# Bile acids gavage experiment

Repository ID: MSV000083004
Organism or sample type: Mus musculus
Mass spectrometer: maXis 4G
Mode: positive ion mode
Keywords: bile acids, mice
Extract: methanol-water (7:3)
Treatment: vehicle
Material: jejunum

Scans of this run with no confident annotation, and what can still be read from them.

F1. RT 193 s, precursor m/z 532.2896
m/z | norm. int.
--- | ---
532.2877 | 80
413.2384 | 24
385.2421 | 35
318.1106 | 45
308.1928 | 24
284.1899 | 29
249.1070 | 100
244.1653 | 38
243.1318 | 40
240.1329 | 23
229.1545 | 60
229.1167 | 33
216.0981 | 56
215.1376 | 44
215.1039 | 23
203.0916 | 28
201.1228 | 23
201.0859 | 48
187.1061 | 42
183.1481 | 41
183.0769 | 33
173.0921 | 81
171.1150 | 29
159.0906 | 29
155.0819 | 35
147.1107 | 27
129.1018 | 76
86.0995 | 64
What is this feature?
Small ions: 173.0921 C7H13N2O3+.

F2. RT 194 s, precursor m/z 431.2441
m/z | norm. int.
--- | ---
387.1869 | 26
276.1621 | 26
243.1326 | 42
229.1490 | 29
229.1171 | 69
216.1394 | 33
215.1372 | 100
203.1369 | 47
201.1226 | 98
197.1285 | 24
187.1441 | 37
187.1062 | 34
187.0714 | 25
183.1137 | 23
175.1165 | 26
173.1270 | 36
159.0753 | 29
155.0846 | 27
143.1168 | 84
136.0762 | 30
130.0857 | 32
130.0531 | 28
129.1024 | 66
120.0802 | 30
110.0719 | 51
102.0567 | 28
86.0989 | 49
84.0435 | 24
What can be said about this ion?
Small ions: 155.0846 C12H11+, 136.0762 C8H10NO+, 129.1024 C6H13N2O+, 120.0802 C8H10N+. Commonly read as 136.0762 (tyrosine immonium), 120.0802 (phenylalanine immonium), though other structures fit.

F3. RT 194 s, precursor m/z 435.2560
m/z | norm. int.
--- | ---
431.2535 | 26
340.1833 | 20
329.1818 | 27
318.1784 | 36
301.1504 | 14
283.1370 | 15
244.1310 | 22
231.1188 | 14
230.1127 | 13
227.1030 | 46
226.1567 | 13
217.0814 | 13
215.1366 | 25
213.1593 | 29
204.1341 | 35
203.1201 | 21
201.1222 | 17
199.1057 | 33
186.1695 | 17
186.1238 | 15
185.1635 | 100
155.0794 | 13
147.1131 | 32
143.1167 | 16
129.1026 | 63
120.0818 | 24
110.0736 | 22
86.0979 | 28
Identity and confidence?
Small ions: 147.1131 C6H15N2O2+, 129.1026 C6H13N2O+.

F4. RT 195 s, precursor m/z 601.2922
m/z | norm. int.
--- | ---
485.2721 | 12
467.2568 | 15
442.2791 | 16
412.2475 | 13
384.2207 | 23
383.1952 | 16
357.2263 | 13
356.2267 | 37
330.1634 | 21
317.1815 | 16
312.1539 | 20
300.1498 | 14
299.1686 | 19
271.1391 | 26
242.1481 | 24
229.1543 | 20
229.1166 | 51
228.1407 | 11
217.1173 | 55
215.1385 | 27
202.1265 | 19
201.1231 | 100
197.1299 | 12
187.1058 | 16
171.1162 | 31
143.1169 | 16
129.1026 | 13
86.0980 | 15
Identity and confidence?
Small ions: 171.1162 C13H15+, 129.1026 C6H13N2O+.

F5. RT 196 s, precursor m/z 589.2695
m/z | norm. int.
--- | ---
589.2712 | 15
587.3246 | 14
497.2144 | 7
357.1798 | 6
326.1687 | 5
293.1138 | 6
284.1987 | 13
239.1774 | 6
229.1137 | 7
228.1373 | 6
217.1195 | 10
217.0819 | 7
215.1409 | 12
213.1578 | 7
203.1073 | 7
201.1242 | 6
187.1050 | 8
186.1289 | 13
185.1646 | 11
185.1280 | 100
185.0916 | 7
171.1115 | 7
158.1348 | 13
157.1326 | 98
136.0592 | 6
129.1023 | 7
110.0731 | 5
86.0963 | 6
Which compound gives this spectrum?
Small ions: 129.1023 C6H13N2O+, 86.0963 C5H12N+.

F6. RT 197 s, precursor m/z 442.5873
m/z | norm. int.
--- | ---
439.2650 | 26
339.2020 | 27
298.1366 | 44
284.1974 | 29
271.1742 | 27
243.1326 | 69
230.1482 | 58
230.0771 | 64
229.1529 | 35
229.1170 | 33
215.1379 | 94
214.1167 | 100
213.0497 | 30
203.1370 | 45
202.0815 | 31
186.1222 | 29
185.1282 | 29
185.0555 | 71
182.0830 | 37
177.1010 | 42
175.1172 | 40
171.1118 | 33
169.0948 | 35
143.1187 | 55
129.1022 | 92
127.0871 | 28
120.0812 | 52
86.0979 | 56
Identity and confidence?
Small ions: 129.1022 C6H13N2O+, 127.0871 C6H11N2O+, 120.0812 C8H10N+. Commonly read as 120.0812 (phenylalanine immonium), though other structures fit.

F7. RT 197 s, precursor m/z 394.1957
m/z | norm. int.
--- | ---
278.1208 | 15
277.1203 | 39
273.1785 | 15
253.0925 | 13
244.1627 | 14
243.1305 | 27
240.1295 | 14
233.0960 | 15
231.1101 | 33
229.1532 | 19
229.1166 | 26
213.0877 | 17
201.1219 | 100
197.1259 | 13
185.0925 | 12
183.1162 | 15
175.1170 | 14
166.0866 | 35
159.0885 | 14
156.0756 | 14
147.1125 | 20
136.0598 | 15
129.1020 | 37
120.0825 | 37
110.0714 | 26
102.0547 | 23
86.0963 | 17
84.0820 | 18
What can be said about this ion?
Ion formula probably C19H28N3O6+.

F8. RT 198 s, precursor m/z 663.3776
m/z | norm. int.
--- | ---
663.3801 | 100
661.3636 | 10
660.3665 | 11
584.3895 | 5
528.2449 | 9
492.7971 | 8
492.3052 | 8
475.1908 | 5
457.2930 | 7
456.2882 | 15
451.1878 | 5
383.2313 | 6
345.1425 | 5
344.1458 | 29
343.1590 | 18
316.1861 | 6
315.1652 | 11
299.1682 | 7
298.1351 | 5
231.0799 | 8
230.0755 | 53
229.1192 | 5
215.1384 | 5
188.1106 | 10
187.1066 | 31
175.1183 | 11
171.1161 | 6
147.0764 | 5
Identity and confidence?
Small ions: 171.1161 C13H15+, 147.0764 C5H11N2O3+.

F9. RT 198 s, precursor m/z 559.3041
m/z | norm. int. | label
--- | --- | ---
357.1760 | 20 | C15H25N4O6+
313.1845 | 16 | C13H29O8+
312.1581 | 6 | 
246.1422 | 9 | 
243.1302 | 7 | C6H19N4O6+
242.1474 | 8 | 
230.0769 | 5 | C8H12N3O5+
229.1512 | 5 | 
229.1166 | 40 | C8H15N5O3+•
228.1318 | 6 | 
225.1211 | 8 | 
214.1531 | 8 | 
203.1393 | 6 | C9H19N2O3+
202.1225 | 10 | C13H16NO+
201.1227 | 100 | C9H17N2O3+
200.1380 | 10 | 
199.1014 | 5 | 
197.1258 | 14 | 
196.1447 | 9 | C10H18N3O+
187.1064 | 6 | 
175.1142 | 5 | 
169.1342 | 5 | C9H17N2O+
159.0910 | 7 | C10H11N2+
143.1174 | 5 | C7H15N2O+
129.1010 | 12 | 
102.0559 | 6 | 
101.0718 | 13 | C4H9N2O+
86.0984 | 10 | 
Annotation?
Ion C24H43N6O9+, likely [M+H]+ of C24H42N6O9; structure open. (p = 0.71)

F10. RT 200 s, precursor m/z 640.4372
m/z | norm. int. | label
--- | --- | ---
640.4376 | 22 | C31H58N7O7+ precursor
285.1996 | 20 | 
284.1966 | 81 | C14H26N3O3+
249.0930 | 15 | C6H13N6O5+
245.1585 | 26 | 
244.1633 | 100 | 
244.0914 | 18 | 
227.1067 | 14 | C15H15O2+
226.1546 | 17 | C11H20N3O2+
217.1131 | 15 | 
215.1364 | 15 | 
213.0848 | 26 | 
211.1436 | 15 | C11H19N2O2+
203.1375 | 18 | 
201.1243 | 31 | 
199.1038 | 15 | C4H15N4O5+
197.1272 | 24 | C8H15N5O+•
187.1118 | 15 | C13H15O+
185.0915 | 16 | C8H13N2O3+
183.1485 | 18 | C10H19N2O+
171.1108 | 89 | 
169.0974 | 17 | C8H13N2O2+
157.0940 | 21 | 
147.1126 | 22 | C6H15N2O2+
143.1183 | 18 | C7H15N2O+
136.0738 | 28 | 
129.1032 | 33 | 
86.0965 | 25 | C5H12N+
Annotation?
Ion C31H58N7O7+, likely [M+H]+ of C31H57N7O7; structure open. A better scan would help confirm this. (p = 0.82)

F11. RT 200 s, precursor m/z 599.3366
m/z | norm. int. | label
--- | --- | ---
599.3427 | 53 | C27H47N6O9+ precursor
486.2542 | 28 | C21H36N5O8+
397.2062 | 36 | C18H29N4O6+
369.2102 | 35 | 
310.1722 | 24 | C10H24N5O6+
300.1541 | 32 | C13H22N3O5+
285.1245 | 24 | 
284.1219 | 100 | 
268.1609 | 23 | C8H22N5O5+
256.1240 | 28 | C6H18N5O6+
244.1298 | 33 | C10H18N3O4+
243.1379 | 30 | C16H19O2+
242.1490 | 21 | C11H20N3O3+
229.1515 | 47 | 
226.1553 | 21 | C11H20N3O2+
215.1368 | 61 | 
211.1446 | 49 | C11H19N2O2+
203.1361 | 23 | 
197.1228 | 27 | 
187.1069 | 24 | C8H15N2O3+
187.0757 | 30 | C12H11O2+
185.1266 | 27 | 
183.1488 | 75 | C10H19N2O+
183.1088 | 21 | C4H15N4O4+
155.0819 | 61 | C7H11N2O2+
136.0734 | 34 | 
129.1027 | 77 | C6H13N2O+
86.0976 | 32 | 
What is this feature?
Ion C27H47N6O9+, likely [M+H]+ of C27H46N6O9; structure open. A better scan would help confirm this. (p = 0.75)

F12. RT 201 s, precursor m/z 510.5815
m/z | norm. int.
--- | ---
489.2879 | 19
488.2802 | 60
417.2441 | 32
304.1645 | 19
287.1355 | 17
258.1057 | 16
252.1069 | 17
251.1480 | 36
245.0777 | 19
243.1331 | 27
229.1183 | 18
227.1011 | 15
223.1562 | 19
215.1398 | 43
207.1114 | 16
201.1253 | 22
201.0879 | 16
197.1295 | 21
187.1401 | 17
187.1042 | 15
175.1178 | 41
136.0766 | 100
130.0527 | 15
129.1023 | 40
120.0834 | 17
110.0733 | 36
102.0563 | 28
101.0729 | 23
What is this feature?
Small ions: 129.1023 C6H13N2O+.

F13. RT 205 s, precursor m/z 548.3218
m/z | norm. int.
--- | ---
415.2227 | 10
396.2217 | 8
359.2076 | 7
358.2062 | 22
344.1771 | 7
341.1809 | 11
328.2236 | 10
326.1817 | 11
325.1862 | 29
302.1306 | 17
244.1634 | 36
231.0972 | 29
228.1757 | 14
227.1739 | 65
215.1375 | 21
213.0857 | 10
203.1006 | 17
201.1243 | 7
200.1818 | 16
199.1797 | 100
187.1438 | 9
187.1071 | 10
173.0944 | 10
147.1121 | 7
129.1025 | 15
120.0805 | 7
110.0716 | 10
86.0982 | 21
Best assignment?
Ion formula probably C27H50NO8S+. The call may need more than this one scan. Much of the strong signal is not assigned to this ion.

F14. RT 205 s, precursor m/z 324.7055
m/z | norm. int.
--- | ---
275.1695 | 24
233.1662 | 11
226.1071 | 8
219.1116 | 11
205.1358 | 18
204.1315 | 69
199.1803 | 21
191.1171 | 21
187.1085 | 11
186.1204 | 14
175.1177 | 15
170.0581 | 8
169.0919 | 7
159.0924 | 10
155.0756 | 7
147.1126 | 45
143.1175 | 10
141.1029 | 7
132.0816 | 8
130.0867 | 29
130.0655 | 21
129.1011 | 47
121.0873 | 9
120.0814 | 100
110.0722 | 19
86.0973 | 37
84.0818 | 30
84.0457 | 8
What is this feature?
Small ions: 120.0814 C8H10N+. Commonly read as 120.0814 (phenylalanine immonium), though other structures fit.

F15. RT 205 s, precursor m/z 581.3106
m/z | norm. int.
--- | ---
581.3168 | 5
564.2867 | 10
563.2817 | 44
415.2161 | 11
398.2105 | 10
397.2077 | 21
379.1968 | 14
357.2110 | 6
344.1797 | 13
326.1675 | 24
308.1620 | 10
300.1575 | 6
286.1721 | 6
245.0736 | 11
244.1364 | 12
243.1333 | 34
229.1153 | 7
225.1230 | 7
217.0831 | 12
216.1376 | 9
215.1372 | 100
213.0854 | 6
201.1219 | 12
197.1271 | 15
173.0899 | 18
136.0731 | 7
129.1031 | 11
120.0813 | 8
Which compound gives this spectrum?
Small ions: 120.0813 C8H10N+.

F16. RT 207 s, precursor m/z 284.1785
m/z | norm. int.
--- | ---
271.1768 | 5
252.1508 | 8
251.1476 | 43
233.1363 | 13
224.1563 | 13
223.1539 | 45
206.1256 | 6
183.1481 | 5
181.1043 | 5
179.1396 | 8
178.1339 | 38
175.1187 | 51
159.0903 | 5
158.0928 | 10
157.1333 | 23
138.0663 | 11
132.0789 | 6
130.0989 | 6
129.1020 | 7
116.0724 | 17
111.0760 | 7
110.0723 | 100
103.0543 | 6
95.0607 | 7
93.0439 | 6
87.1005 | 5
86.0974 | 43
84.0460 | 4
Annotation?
Small ions: 157.1333 C8H17N2O+, 129.1020 C6H13N2O+, 95.0607 C5H7N2+, 93.0439 C5H5N2+.

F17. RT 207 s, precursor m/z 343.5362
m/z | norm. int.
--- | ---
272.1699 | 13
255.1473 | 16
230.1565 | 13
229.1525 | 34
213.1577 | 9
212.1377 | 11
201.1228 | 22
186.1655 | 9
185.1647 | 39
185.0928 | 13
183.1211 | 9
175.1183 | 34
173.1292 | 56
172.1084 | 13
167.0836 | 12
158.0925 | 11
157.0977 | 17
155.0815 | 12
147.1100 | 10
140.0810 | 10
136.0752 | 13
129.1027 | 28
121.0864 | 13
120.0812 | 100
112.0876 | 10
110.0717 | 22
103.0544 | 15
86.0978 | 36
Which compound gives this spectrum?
Small ions: 140.0810 C6H10N3O+, 129.1027 C6H13N2O+, 120.0812 C8H10N+, 103.0544 C8H7+. Commonly read as 120.0812 (phenylalanine immonium), though other structures fit.

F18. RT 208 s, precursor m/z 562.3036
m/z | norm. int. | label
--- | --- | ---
330.1640 | 20 | 
318.1292 | 43 | C12H20N3O7+
300.1171 | 98 | 
272.1208 | 13 | 
245.1833 | 19 | 
231.0975 | 12 | C9H15N2O5+
226.1151 | 14 | C5H16N5O5+
215.1386 | 46 | C10H19N2O3+
212.1016 | 13 | 
201.1232 | 25 | C9H17N2O3+
197.1254 | 29 | 
189.0878 | 33 | C7H13N2O4+
187.1463 | 15 | 
187.1071 | 16 | C8H15N2O3+
187.0693 | 18 | C5H9N5O3+•
185.0915 | 18 | C8H13N2O3+
173.1289 | 14 | C8H17N2O2+
171.0755 | 100 | C7H11N2O3+
161.0925 | 28 | C6H13N2O3+
159.0896 | 14 | 
136.0753 | 16 | C8H10NO+
132.1006 | 12 | 
129.1020 | 24 | C6H13N2O+
120.0814 | 21 | C8H10N+
116.0707 | 21 | C5H10NO2+
110.0722 | 16 | 
102.0568 | 43 | 
86.0967 | 22 | C5H12N+
What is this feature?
Ion formula probably C24H44N5O10+. (p = 0.72)

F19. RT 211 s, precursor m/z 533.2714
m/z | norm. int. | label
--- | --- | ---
418.2121 | 18 | C23H26N6O2+•
390.2213 | 18 | 
272.1410 | 20 | 
271.1378 | 100 | 
263.1370 | 31 | 
235.1471 | 22 | C18H19+
234.1239 | 47 | C12H16N3O2+
230.1133 | 22 | C9H16N3O4+
229.1538 | 36 | C11H21N2O3+
229.1147 | 29 | C5H17N4O6+
226.1217 | 20 | C15H16NO+
217.1548 | 21 | C10H21N2O3+
217.1192 | 19 | C10H13N6+
217.0867 | 31 | C13H13O3+
215.1404 | 37 | C13H17N3+•
214.1203 | 26 | 
211.1411 | 25 | 
201.1219 | 49 | 
187.1055 | 30 | 
157.1332 | 21 | C8H17N2O+
157.0962 | 58 | C7H13N2O2+
147.1123 | 27 | C6H15N2O2+
136.0750 | 58 | C8H10NO+
129.1026 | 77 | C6H13N2O+
127.0875 | 18 | 
120.0802 | 50 | C8H10N+
110.0738 | 24 | 
86.0982 | 35 | 
Identity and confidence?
Tentatively CC(C)C(NC(=O)CN)C(=O)NC(CC(N)=O)C(=O)NC(Cc1ccccc1)C(=O)N1CCCC1C(=O)O or a related isomer (C25H36N6O7, [M+H]+). A better scan would help confirm this. (p = 0.55).
Possible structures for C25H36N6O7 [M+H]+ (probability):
- CC(C)C(NC(=O)CN)C(=O)NC(CC(N)=O)C(=O)NC(Cc1ccccc1)C(=O)N1CCCC1C(=O)O, p=55%
- other, p=45%
